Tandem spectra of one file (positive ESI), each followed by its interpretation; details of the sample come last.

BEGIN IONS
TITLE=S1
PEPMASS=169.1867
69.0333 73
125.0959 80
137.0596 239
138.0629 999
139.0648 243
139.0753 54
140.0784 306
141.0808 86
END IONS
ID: Formula: undetermined. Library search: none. It comes off at 599 s.

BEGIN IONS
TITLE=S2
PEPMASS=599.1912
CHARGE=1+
121.0647 44 C8H9O+
151.0752 999 C9H11O2+
285.0753 129 C16H13O5+
315.0857 280 C17H15O6+
END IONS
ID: Ion C32H32NaO10+, likely [2M+Na]+ of C16H16O5; structure open. Another ion of the same compound would help confirm this. Estimated probability 0.79. It comes off at 600 s.

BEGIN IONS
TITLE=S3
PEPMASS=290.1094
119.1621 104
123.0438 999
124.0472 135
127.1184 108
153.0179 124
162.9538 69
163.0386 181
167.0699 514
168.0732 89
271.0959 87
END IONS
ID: Tentative composition C16H17O5+. What was isolated is the M+1 isotope of that ion. Estimated probability 0.69. It comes off at 598 s.

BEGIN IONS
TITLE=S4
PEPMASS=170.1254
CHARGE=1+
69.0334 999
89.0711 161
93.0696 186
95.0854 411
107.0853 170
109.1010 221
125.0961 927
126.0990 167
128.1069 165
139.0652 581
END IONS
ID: Fragments with one fitting formula: 89.0711 C3H9N2O+. Formula: undetermined. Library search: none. It comes off at 602 s.

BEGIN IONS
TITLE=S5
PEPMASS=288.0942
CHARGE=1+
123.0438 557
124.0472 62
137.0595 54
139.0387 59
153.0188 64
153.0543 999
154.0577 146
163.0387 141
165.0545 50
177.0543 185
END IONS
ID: Fragments with one fitting formula: 153.0543 C8H9O3+, 139.0387 C7H7O3+, 123.0438 C7H7O2+. Formula: undetermined. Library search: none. It comes off at 604 s.

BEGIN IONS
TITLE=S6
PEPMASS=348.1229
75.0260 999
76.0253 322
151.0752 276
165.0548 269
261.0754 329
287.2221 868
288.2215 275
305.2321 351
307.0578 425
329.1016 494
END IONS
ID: Formula: undetermined. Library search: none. It comes off at 607 s.

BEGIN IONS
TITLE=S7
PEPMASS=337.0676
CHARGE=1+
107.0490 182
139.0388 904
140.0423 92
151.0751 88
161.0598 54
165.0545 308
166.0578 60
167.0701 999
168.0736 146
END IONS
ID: Fragments with one fitting formula: 139.0388 C7H7O3+, 107.0490 C7H7O+. Formula candidates: C14H13N2O8+, score 0.20. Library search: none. It comes off at 598 s.

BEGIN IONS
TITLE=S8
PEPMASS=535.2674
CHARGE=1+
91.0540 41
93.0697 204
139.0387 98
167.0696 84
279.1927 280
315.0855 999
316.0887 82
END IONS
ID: Fragments with one fitting formula: 139.0387 C7H7O3+, 93.0697 C7H9+. Formula: undetermined. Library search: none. It comes off at 601 s.

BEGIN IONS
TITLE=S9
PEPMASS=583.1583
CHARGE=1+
151.0751 999 C9H11O2+
269.0791 95
299.0932 109
399.0866 263 C24H15O6+
427.0839 98
445.0907 146 C25H17O8+
519.1058 715 C31H19O8+ loss of C2H8O2
550.1226 137 C32H22O9+•
568.1332 418 C32H24O10+•
583.1569 604 C33H27O10+ precursor
END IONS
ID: Tentative composition C33H27O10+. Estimated probability 0.70. It comes off at 609 s.
Structure candidates for C33H26O10 [M+H]+, most likely first: 18% Santalin A, COc1cc(O)ccc1-c1c(Cc2ccc(O)c(O)c2)c2oc3cc(O)c(O)cc3cc2c2c(OC)c(=O)c(OC)cc12; 10% COc1ccc(Cc2c(-c3ccc(O)cc3O)c3cc(O)c(O)c(OC)c3c3cc4cc(O)c(=O)cc-4oc23)c(OC)c1 (in silico); 72% none of these

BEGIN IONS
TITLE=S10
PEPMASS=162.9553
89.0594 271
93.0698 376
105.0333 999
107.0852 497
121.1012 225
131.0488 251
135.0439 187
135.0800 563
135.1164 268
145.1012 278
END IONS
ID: Formula: undetermined. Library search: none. It comes off at 599 s.

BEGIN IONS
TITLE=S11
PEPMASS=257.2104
81.0698 999 C6H9+
93.0698 229 C7H9+
95.0854 158 C7H11+
99.0803 975 C6H11O+
109.1011 176 C8H13+
137.0232 710
147.0439 410
147.1166 265
203.1792 159 C15H23+ loss of 3 H2O
239.0700 130
END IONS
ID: Ion C15H29O3+, likely [M+H]+ of C15H28O3; structure open. Estimated probability 0.84. It comes off at 603 s.

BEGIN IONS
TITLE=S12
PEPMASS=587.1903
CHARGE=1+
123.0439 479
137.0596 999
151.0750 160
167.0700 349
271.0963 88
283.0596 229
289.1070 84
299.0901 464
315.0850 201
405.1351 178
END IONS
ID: Fragments with one fitting formula: 123.0439 C7H7O2+. Formula: undetermined. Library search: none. It comes off at 596 s.

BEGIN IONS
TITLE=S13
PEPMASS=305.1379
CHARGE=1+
91.0541 144 C7H7+
121.0646 46 C8H9O+
123.0439 372 C7H7O2+
131.0490 71 C9H7O+
149.0596 405 C9H9O2+
151.0752 999 C9H11O2+
152.0786 61
212.2370 144
213.2397 41
286.2198 44
END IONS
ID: Ion C17H21O5+, likely [M+H]+ of C17H20O5; structure open. Estimated probability 0.81. It comes off at 597 s.

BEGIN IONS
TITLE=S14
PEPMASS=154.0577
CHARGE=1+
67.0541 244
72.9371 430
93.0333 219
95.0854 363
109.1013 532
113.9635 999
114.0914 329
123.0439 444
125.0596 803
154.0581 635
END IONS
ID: The ion is C8H9O3+. What was isolated is the M+1 isotope of that ion. It comes off at 604 s.

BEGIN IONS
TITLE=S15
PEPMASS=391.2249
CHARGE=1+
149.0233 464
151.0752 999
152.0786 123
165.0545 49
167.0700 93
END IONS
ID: Formula candidates: C18H35N2O5S+, score 0.08. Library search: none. It comes off at 603 s.

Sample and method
Organisms in the study include: Aspergillaceae sp., Meruliaceae sp.
MS platform: Q Exactive Plus
Extract: 50/50 methanol/water
Material: unwetted wood shavings
Title: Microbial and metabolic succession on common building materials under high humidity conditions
